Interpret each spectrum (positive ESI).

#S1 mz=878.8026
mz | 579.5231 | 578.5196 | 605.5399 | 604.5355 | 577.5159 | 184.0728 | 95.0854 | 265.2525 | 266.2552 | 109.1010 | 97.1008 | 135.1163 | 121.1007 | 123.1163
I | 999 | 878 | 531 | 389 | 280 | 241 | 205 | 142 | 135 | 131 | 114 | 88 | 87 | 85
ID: By mass alone: 135.1163 C10H15+, 123.1163 C9H15+, 121.1007 C9H13+, 109.1010 C8H13+, 97.1008 C7H13+, 95.0854 C7H11+. Retention 70.8 min.

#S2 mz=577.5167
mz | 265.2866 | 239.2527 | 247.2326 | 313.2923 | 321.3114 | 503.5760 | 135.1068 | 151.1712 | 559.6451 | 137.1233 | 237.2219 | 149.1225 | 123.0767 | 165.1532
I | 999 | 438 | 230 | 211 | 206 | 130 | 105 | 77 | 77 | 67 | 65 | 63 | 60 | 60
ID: Tentative composition C37H69O4+. Retention 70.8 min.

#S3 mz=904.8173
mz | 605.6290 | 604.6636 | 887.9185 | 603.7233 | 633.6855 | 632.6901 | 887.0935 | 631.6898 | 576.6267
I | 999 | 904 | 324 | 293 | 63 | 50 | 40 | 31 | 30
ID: Tentative composition C57H108NO6+. The selected precursor is its M+2 isotope peak. Retention 70.8 min.

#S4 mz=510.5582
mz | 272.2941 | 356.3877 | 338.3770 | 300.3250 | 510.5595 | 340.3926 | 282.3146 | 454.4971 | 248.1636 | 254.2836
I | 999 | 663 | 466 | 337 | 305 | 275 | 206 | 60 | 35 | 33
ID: Likely formula C34H72NO ([M]+, ion C34H72NO+). Retention 70.9 min.
Peaks: 510.5595 precursor; 454.4971 C30H64NO+ (C4H8 lost); 356.3877 C23H50NO+ (C11H22 lost); 340.3926 C23H50N+ (C11H22O lost); 338.3770 C23H48N+ (C11H24O lost); 300.3250 C19H42NO+; 282.3146 C19H40N+; 272.2941 C17H38NO+
Chance of each structure for C34H72NO [M]+: CCCCCCCCCCCCCCCCC[N+](CCO)(CCCC)CCCCCCCCCCC (in silico) (0.14); not listed (0.86)

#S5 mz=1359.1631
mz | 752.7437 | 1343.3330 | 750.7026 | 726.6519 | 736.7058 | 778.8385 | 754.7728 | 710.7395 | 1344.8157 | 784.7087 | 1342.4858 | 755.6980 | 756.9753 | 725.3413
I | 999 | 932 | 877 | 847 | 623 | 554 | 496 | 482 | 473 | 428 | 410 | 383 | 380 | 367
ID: Tentative composition C94H152NO4+. Another ion of the same compound would help confirm this. Much of the strong signal is not assigned to this ion. Retention 70.9 min.

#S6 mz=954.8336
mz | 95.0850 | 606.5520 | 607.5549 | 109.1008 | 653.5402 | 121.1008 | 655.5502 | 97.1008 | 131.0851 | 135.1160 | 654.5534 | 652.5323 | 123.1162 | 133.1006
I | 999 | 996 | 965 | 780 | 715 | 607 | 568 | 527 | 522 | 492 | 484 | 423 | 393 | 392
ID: Tentative composition C61H110NO6+. Class: Glycerolipids. The selected precursor is its M+2 isotope peak. Retention 70.9 min.

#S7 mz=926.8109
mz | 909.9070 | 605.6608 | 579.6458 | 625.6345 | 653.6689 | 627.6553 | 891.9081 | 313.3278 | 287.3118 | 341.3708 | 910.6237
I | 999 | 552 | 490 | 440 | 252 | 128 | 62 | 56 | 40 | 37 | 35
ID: Tentative composition C59H108NO6+. A better scan would help confirm this. Retention 70.9 min.

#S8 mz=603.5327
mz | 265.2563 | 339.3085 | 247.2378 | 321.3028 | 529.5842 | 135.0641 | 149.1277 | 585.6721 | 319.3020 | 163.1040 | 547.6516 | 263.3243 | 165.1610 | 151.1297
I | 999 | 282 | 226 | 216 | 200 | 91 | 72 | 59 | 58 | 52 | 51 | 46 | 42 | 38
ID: Tentative composition C39H71O4+. Much of the strong signal is not assigned to this ion. Retention 70.9 min.

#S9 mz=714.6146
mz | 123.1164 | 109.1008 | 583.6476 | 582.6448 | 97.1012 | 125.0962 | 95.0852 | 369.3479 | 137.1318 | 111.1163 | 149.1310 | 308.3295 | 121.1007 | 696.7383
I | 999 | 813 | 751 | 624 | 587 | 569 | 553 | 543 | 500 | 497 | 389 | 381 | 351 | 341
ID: Tentative composition C49H80NO2+. Retention 71.0 min.
Peaks: 308.3295 C21H42N+; 137.1318 C10H17+; 125.0962 C8H13O+; 123.1164 C9H15+; 121.1007 C9H13+; 111.1163 C8H15+; 109.1008 C8H13+; 97.1012 C7H13+; 95.0852 C7H11+

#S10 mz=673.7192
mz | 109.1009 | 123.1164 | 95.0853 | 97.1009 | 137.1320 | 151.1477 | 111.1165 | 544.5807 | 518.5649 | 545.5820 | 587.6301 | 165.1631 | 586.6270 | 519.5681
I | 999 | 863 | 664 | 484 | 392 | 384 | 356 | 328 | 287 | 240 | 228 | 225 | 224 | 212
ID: By mass alone: 165.1631 C12H21+, 151.1477 C11H19+, 137.1320 C10H17+, 123.1164 C9H15+, 111.1165 C8H15+, 109.1009 C8H13+, 97.1009 C7H13+, 95.0853 C7H11+. Retention 71.0 min.

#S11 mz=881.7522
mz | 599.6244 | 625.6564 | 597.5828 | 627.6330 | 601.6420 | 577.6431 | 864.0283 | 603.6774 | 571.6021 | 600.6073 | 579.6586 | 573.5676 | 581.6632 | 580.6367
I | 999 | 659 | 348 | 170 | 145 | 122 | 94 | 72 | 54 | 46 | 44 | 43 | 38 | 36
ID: Composition C55H102NaO6+; not identified further. A better scan would help confirm this. Retention 71.0 min.

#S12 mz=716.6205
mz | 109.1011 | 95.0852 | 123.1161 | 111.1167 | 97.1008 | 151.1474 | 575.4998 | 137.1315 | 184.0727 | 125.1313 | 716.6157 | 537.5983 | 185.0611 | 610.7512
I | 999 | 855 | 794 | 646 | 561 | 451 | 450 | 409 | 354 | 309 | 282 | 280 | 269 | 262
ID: By mass alone: 151.1474 C11H19+, 137.1315 C10H17+, 125.1313 C9H17+, 123.1161 C9H15+, 111.1167 C8H15+, 109.1011 C8H13+, 97.1008 C7H13+, 95.0852 C7H11+. Retention 71.0 min.

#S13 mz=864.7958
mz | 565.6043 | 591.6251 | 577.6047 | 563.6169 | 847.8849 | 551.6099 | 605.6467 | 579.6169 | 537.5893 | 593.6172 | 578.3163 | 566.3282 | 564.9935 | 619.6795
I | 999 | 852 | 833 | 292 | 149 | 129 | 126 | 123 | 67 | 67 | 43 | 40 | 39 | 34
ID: Tentative composition C54H106NO6+. A better scan would help confirm this. Retention 71.1 min.

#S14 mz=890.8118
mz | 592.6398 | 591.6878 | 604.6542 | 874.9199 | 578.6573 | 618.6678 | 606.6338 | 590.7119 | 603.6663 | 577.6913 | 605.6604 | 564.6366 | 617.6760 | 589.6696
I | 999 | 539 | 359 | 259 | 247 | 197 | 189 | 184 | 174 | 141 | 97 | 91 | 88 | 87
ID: Tentative composition C56H108NO6+. Retention 71.1 min.

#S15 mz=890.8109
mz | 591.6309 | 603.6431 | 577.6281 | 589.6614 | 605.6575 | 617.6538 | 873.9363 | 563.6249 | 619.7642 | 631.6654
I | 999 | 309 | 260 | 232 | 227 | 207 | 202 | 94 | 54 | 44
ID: Tentative composition C56H108NO6+. Retention 71.2 min.
Peaks: 605.6575 C42H85O+; 603.6431 C42H83O+; 589.6614 C42H85+; 577.6281 C40H81O+

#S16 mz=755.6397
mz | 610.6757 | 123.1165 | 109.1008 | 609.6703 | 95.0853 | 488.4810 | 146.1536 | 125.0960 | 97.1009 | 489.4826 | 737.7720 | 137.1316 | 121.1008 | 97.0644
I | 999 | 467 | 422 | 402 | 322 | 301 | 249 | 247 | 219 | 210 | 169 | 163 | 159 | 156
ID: By mass alone: 146.1536 C8H20NO+, 137.1316 C10H17+, 125.0960 C8H13O+, 123.1165 C9H15+, 121.1008 C9H13+, 109.1008 C8H13+, 97.1009 C7H13+, 95.0853 C7H11+. Retention 71.2 min.

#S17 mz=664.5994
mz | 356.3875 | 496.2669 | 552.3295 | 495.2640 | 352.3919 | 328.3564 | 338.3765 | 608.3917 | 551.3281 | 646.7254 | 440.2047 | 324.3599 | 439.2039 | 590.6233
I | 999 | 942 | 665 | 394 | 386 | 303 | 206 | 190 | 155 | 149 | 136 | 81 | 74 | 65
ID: Tentative composition C45H78NO2+. A better scan would help confirm this. Retention 71.2 min.

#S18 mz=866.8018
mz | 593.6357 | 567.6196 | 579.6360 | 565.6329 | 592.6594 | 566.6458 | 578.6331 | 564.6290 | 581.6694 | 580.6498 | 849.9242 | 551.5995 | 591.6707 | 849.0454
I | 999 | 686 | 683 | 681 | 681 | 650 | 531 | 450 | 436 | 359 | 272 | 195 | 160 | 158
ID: Tentative composition C54H106NO6+. The selected precursor is its M+2 isotope peak. Retention 71.3 min.

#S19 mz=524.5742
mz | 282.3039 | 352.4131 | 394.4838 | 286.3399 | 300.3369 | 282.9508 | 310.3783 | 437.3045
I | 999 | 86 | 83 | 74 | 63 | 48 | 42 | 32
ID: Composition C35H74NO+; not identified further. A better scan would help confirm this. Much of the strong signal is not assigned to this ion. Retention 71.3 min.

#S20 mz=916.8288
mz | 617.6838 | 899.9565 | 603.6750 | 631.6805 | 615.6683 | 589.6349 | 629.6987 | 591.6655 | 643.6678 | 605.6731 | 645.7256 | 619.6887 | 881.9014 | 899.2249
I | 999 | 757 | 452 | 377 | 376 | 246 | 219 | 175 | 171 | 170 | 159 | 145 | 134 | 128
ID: Composition C58H110NO6+; not identified further. Retention 71.4 min.

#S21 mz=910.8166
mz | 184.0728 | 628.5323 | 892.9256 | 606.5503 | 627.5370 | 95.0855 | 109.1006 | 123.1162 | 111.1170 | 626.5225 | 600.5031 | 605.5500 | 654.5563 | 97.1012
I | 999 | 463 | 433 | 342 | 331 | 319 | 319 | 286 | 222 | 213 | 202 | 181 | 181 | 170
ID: By mass alone: 123.1162 C9H15+, 111.1170 C8H15+, 109.1006 C8H13+, 97.1012 C7H13+, 95.0855 C7H11+. Retention 71.4 min.

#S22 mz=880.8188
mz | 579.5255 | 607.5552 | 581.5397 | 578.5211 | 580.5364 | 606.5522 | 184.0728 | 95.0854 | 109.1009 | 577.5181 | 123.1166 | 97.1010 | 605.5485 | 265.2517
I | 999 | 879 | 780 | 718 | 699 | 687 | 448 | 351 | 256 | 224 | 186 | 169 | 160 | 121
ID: By mass alone: 123.1166 C9H15+, 109.1009 C8H13+, 97.1010 C7H13+, 95.0854 C7H11+. Retention 71.4 min.

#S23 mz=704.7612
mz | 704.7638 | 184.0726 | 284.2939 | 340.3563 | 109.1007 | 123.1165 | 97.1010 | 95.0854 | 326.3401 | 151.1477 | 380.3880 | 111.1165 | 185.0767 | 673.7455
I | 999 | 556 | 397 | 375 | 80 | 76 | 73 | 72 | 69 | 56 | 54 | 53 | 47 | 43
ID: By mass alone: 151.1477 C11H19+, 123.1165 C9H15+, 111.1165 C8H15+, 109.1007 C8H13+, 97.1010 C7H13+, 95.0854 C7H11+. Retention 71.4 min.

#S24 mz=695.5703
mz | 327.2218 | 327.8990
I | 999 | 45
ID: Composition C47H76NaO2+; not identified further. A better scan would help confirm this. Much of the strong signal is not assigned to this ion. Retention 71.5 min.

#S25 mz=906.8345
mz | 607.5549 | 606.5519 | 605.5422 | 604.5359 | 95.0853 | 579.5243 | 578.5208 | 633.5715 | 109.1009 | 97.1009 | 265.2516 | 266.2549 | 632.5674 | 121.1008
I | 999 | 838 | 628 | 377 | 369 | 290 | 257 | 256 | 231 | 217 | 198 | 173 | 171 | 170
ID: By mass alone: 121.1008 C9H13+, 109.1009 C8H13+, 97.1009 C7H13+, 95.0853 C7H11+. Retention 71.5 min.

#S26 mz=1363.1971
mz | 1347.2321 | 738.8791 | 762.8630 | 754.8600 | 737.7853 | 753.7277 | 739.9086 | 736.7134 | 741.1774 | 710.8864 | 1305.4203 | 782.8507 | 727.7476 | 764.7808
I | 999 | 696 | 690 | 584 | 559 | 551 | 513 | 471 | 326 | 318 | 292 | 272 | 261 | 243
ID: Tentative composition C94H156NO4+. Another ion of the same compound would help confirm this. Much of the strong signal is not assigned to this ion. Retention 71.5 min.

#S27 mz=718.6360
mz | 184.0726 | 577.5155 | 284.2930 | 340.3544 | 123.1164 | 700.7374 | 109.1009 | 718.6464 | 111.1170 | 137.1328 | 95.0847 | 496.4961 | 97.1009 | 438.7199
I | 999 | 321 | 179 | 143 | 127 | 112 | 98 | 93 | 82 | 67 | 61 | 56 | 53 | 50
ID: By mass alone: 137.1328 C10H17+, 123.1164 C9H15+, 111.1170 C8H15+, 109.1009 C8H13+, 97.1009 C7H13+, 95.0847 C7H11+. Retention 71.6 min.

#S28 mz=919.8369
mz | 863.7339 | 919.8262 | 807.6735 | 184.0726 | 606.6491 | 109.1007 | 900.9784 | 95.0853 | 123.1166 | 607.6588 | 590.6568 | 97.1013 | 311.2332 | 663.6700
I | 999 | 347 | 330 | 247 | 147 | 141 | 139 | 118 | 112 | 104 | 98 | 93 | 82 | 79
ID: Tentative composition C57H111N2O6+. Another ion of the same compound would help confirm this. Retention 71.6 min.

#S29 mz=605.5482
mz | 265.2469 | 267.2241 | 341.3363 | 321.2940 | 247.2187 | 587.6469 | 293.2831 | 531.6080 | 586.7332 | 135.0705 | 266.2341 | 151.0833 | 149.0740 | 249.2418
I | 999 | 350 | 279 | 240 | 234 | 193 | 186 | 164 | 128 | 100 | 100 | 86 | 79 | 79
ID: Tentative composition C39H73O4+. Retention 71.7 min.

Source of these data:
Sample origin: Homo sapiens
Mass spectrometer: LTQ Orbitrap Velos
Method: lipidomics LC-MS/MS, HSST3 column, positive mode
Time: 24 h
Treatment: mock infection (control)
Material: primary lung fibroblasts
Data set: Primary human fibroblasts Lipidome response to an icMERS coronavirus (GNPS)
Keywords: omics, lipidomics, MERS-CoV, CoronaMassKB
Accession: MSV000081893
